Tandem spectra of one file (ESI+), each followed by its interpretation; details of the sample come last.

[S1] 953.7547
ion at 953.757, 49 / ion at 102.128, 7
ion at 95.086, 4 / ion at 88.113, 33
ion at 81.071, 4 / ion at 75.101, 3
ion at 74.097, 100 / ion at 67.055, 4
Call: Tentative composition C61H102NaO6+. Much of the strong signal is not assigned to this ion. It comes off at 12.7 min.

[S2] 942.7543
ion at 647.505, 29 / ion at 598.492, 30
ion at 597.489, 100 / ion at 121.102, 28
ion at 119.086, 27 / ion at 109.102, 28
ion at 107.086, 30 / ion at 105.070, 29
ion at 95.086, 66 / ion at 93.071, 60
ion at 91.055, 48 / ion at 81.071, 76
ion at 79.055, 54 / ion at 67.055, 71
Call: Tentative composition C59H101NNaO6+. This ion alone may not settle the call. It comes off at 12.1 min.

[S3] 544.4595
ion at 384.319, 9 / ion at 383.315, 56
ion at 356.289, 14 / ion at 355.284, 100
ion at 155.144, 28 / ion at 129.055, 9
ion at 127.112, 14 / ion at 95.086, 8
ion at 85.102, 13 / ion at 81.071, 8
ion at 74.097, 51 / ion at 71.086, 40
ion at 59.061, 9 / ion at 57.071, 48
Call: Composition C31H62NO6+; not identified further. Class: Glycerolipids. It comes off at 16.6 min.

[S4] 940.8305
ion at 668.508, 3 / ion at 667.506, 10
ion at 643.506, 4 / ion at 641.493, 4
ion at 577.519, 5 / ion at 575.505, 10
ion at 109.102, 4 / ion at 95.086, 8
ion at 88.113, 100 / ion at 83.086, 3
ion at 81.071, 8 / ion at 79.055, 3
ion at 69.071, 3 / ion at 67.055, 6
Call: Tentative composition C60H110NO6+. It comes off at 12.5 min.

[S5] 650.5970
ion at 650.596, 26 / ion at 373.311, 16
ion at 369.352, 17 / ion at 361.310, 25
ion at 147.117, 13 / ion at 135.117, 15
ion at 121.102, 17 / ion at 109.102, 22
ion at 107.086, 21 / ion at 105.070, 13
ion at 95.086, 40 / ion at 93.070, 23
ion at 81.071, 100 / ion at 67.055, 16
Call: Tentative composition C45H77O2+. The selected precursor is its M+1 isotope peak. It comes off at 13.2 min.

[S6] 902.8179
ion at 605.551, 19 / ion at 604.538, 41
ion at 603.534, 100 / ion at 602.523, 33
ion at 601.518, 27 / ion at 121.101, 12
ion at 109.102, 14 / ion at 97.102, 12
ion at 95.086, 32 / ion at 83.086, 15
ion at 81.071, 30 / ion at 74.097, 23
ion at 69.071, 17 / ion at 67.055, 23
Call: Composition C57H108NO6+; not identified further. Class: Glycerolipids. It comes off at 17.2 min.

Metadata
Species: Homo sapiens
Material: plasma
Extract: chloroform/methanol (2:1)
Title: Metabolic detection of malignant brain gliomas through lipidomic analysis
Keywords: Malignant brain gliomas, Lipidomics
